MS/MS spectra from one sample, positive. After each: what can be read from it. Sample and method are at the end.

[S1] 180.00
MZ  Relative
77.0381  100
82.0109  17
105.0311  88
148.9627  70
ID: Likely inorganic or metal-containing ion. This scan alone may not settle the call. Confidence 0.78. Eluted at 318 s.

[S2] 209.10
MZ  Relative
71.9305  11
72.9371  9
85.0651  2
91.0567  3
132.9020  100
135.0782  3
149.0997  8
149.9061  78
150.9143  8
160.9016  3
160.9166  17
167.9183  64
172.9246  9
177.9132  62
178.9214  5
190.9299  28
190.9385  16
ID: Likely inorganic or metal-containing ion. Confidence 0.80. Eluted at 318 s.

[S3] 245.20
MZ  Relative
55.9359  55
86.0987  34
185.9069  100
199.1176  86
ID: Likely inorganic or metal-containing ion. This scan alone may not settle the call. Confidence 0.78. Eluted at 318 s.

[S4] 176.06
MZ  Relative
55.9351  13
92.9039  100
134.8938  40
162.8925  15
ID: Likely inorganic or metal-containing ion. This scan alone may not settle the call. Confidence 0.78. Eluted at 319 s.

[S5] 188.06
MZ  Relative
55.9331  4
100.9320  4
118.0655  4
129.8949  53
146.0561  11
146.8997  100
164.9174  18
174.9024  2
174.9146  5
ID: Likely inorganic or metal-containing ion. Confidence 0.80. Eluted at 319 s.

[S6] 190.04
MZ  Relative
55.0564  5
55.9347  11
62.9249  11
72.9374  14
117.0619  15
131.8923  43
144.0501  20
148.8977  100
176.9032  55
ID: Likely inorganic or metal-containing ion. Confidence 0.80. Eluted at 319 s.

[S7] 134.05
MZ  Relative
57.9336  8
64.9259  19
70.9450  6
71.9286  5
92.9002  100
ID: Likely inorganic or metal-containing ion. Confidence 0.80. Eluted at 319 s.

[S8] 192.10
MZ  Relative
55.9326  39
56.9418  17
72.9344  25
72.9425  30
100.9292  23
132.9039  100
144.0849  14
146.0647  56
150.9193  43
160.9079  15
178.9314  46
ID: Likely inorganic or metal-containing ion. This scan alone may not settle the call. Confidence 0.78. Eluted at 319 s.

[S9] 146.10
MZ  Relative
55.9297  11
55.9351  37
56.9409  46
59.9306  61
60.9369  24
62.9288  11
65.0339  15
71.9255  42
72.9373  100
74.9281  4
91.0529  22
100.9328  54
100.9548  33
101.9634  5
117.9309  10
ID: Likely inorganic or metal-containing ion. Confidence 0.80. Eluted at 320 s.

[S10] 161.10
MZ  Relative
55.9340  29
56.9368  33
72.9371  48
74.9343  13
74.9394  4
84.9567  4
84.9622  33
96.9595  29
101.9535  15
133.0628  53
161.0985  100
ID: Likely inorganic or metal-containing ion. This scan alone may not settle the call. Confidence 0.78. The spectrum may be mixed. Eluted at 320 s.

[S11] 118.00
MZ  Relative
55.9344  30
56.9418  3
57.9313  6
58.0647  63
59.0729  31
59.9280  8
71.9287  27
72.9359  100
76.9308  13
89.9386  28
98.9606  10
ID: Likely inorganic or metal-containing ion. Confidence 0.80. Eluted at 320 s.

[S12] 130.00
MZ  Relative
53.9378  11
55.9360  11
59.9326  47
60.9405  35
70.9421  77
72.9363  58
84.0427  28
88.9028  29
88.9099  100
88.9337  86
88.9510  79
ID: Likely inorganic or metal-containing ion. Confidence 0.80. Eluted at 320 s.

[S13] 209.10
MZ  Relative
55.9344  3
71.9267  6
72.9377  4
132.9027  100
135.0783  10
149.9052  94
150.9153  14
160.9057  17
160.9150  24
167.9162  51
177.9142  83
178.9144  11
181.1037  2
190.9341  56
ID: Likely inorganic or metal-containing ion. Confidence 0.80. Eluted at 321 s.

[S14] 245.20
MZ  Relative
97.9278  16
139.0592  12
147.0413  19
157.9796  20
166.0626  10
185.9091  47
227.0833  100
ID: Likely inorganic or metal-containing ion. This scan alone may not settle the call. Confidence 0.78. Eluted at 321 s.

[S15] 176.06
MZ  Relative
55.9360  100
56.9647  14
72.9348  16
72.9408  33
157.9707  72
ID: Likely inorganic or metal-containing ion. This scan alone may not settle the call. Confidence 0.78. Eluted at 321 s.

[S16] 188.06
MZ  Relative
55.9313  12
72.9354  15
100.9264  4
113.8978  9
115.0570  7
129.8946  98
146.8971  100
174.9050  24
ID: Likely inorganic or metal-containing ion. Confidence 0.80. Eluted at 321 s.

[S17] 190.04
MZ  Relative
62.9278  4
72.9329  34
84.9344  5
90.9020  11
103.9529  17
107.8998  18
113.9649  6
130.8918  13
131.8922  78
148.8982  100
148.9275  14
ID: Likely inorganic or metal-containing ion. Confidence 0.80. Eluted at 321 s.

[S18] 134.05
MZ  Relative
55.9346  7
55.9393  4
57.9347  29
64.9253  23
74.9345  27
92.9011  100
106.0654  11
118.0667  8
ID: Likely inorganic or metal-containing ion. Confidence 0.80. Eluted at 321 s.

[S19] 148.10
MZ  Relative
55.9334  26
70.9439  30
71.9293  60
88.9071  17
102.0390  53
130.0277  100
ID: Likely inorganic or metal-containing ion. This scan alone may not settle the call. Confidence 0.78. Eluted at 322 s.

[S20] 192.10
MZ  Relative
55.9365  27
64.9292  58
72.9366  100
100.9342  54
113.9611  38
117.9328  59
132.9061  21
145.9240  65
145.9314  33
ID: Likely inorganic or metal-containing ion. This scan alone may not settle the call. Confidence 0.78. Eluted at 322 s.

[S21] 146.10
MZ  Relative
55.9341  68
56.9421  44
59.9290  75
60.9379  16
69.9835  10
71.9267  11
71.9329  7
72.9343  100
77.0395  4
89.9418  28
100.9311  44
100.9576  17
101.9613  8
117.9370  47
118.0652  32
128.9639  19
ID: Likely inorganic or metal-containing ion. Confidence 0.80. Eluted at 322 s.

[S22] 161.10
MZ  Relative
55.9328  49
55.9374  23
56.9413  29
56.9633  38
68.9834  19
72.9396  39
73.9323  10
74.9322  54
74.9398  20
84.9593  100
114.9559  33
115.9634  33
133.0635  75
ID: Likely inorganic or metal-containing ion. Confidence 0.80. Eluted at 322 s.

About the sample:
Sample origin: Mus musculus
Mass spectrometer: ABI Sciex 5600 TripleTOF
Study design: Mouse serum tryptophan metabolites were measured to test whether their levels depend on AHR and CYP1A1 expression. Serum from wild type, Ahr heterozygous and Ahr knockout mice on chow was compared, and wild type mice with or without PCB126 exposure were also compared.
Material: serum
Treatment: untreated control
Genotype: wild type
Run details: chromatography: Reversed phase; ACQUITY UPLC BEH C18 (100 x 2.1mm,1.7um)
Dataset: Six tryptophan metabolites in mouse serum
